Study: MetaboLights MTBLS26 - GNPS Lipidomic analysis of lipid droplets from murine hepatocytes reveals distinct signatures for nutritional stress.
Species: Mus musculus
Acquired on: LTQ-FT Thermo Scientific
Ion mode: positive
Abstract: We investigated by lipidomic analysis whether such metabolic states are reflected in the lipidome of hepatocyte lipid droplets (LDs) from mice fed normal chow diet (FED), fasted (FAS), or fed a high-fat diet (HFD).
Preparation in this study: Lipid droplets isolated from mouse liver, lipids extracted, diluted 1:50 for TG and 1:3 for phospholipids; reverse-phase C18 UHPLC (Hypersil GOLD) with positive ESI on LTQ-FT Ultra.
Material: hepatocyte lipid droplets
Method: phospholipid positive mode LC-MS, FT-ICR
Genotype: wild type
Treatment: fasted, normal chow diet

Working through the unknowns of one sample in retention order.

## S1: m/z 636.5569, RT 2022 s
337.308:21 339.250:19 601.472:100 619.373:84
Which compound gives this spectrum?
Ion formula probably C39H74NO5+. This scan alone may not settle the call. Some main peaks are unassigned, so the spectrum may be mixed.

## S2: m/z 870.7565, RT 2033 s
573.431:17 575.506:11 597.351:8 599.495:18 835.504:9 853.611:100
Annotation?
Composition C55H100NO6+; not identified further. Some main peaks are unassigned, so the spectrum may be mixed.

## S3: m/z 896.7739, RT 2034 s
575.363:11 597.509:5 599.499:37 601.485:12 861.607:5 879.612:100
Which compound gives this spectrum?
Ion formula probably C57H102NO6+. This scan alone may not settle the call. Some main peaks are unassigned, so the spectrum may be mixed.

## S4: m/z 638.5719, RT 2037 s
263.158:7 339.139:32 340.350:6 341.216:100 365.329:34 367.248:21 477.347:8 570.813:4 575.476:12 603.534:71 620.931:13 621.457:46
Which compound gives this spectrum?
Ion formula probably C39H76NO5+.

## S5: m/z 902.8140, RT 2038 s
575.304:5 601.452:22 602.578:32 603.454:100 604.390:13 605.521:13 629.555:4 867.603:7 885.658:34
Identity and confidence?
Ion formula probably C57H108NO6+. This scan alone may not settle the call. Some main peaks are unassigned, so the spectrum may be mixed.

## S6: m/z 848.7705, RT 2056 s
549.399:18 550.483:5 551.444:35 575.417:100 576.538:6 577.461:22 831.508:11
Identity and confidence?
Ion formula probably C53H102NO6+. This scan alone may not settle the call. Some main peaks are unassigned, so the spectrum may be mixed.

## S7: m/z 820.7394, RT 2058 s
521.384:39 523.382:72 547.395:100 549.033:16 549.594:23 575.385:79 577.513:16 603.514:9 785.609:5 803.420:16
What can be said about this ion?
Ion formula probably C51H98NO6+. This scan alone may not settle the call. Some main peaks are unassigned, so the spectrum may be mixed.

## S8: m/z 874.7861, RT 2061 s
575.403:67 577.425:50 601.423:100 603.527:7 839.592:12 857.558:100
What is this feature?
Ion formula probably C55H104NO6+. Some main peaks are unassigned, so the spectrum may be mixed.

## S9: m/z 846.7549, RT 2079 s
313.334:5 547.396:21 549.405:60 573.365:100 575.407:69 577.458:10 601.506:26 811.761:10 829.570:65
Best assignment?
Ion formula probably C53H100NO6+. This scan alone may not settle the call. Some main peaks are unassigned, so the spectrum may be mixed.

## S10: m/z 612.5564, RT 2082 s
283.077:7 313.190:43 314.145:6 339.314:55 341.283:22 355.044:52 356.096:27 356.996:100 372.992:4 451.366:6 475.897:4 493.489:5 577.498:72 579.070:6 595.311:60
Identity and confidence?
Ion formula probably C37H74NO5+. Some main peaks are unassigned, so the spectrum may be mixed.
